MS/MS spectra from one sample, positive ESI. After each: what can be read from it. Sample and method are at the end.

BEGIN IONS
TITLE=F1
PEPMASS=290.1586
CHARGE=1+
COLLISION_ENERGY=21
101.059 601 C5H9O2+
101.078 90
102.091 211 C5H12NO+
108.042 167
111.043 999 C6H7O2+
118.064 117 C8H8N+
122.060 116 C7H8NO+
129.054 854 C6H9O3+
130.048 93 C5H8NO3+
144.102 341 C7H14NO2+
156.065 378 C7H10NO3+
168.099 96
172.018 85
173.091 279
203.034 123
213.074 511 C10H13O5+
217.094 135
290.158 596 precursor
END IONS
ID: Tentative composition C13H24NO6+. RT = 2.4 min

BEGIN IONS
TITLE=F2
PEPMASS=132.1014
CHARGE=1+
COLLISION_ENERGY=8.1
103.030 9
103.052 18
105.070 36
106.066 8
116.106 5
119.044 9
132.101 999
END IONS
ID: Tentative composition C6H14NO2+. RT = 2.4 min

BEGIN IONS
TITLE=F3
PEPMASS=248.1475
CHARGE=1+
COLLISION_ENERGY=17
103.039 758 C4H7O3+
105.053 103 C4H9O3+
124.120 56
132.972 151
133.922 59
136.062 57
136.075 94 C8H10NO+
138.055 55
144.101 67 C7H14NO2+
145.049 174 C6H9O4+
145.103 57
146.058 85
156.067 99
162.112 124 C7H16NO3+
182.967 57
188.070 52
189.074 393 C8H13O5+
248.147 999 precursor
END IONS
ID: Tentatively the lipid CAR 4:0;O (C11H21NO5, [M+H]+). RT = 2.5 min

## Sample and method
Species: Homo sapiens
Acquired on: Agilent 6550 QTOF
Material: follicular fluid
Method: RPLC positive mode
Sample: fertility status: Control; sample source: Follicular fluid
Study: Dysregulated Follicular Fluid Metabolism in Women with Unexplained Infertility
